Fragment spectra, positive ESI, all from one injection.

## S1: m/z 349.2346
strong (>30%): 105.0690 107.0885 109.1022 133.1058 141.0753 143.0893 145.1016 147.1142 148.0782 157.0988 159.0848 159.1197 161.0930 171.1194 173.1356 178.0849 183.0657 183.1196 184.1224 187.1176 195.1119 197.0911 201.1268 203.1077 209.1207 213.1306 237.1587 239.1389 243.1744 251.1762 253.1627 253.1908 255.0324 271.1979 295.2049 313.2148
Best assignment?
Composition C21H33O4+; not identified further. This scan alone may not settle the call. Eluted at 217 s.

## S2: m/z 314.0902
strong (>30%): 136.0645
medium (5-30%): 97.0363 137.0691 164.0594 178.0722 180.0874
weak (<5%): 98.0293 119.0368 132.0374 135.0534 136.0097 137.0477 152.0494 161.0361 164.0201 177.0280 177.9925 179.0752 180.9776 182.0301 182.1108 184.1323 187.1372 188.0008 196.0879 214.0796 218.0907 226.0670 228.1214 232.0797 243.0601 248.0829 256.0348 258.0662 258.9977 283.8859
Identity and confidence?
Likely formula C11H15N5O4S ([M+H]+, ion C11H16N5O4S+). (p = 0.80). Eluted at 22 s.
Fragment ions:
  178.0722 = C7H8N5O+
  180.0874 = C7H10N5O+
Candidates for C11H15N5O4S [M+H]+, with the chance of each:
  5'-Deoxy-5'-(methylsulfinyl)adenosine, C[S+]([O-])CC1OC(n2cnc3c(N)ncnc32)C(O)C1O, p=37%
  other, p=63%

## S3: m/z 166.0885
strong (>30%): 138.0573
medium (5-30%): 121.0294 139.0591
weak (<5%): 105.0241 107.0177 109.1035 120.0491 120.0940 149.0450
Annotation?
Ranked ion formulas (unconfirmed): C6H16NO2S+, score 0.41. Precursor loses C2H4 to 138.0573. Eluted at 198 s.

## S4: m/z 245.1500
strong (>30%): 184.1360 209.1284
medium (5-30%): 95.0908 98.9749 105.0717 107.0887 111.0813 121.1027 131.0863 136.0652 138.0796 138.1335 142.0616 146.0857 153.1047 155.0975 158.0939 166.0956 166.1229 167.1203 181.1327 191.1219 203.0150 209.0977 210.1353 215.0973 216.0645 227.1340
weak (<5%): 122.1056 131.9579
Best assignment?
Best ion formula, uncertain: C11H21N2O4+. This scan alone may not settle the call. (p = 0.67). Eluted at 170 s.
Fragment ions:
  111.0813 = C7H11O+
  121.1027 = C9H13+
  131.0863 = C10H11+
  166.1229 = C10H16NO+ (CH5NO3 lost)
  181.1327 = C10H17N2O+ (CH2O2 + H2O lost)
  209.1284 = C11H17N2O2+ (2 H2O lost)

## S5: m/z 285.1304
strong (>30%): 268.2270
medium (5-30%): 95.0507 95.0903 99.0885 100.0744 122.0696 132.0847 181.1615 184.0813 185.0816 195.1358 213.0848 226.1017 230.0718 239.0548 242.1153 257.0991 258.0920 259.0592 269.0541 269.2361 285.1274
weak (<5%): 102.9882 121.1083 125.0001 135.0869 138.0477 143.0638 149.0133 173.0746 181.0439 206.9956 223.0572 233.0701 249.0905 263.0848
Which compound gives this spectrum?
Best ion formula, uncertain: C14H21O6+. This scan alone may not settle the call. Some main peaks are unassigned, so the spectrum may be mixed. Eluted at 199 s.

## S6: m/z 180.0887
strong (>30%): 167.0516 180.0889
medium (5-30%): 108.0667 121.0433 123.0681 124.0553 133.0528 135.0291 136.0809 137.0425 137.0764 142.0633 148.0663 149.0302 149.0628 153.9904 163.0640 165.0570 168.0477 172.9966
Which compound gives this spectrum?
Best ion formula, uncertain: C7H10N5O+. This scan alone may not settle the call. Eluted at 24 s.

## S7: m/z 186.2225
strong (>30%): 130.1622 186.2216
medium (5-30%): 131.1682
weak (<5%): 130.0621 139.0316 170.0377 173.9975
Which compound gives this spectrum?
Best ion formula, uncertain: C12H28N+. This scan alone may not settle the call. Eluted at 213 s.

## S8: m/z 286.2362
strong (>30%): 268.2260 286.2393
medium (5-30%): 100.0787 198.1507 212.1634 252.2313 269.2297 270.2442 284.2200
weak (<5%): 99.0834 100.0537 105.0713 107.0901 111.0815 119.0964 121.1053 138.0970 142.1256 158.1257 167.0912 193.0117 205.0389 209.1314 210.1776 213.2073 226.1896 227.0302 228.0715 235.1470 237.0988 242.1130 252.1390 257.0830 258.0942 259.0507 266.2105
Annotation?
Likely formula C16H31NO3 ([M+H]+, ion C16H32NO3+). (p = 0.76). Eluted at 171 s.
Fragment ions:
  198.1507 = C11H20NO2+ (C5H12O lost)
  212.1634 = C12H22NO2+ (C4H10O lost)
  268.2260 = C16H30NO2+ (H2O lost)
  286.2393 = precursor

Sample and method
Source given for the study: animalia
Acquired on: maXis
Preparation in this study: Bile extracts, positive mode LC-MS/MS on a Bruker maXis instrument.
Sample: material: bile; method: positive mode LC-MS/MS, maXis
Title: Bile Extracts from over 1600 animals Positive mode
Tags: Bile Acids, Animals, Bile Salts
Accession: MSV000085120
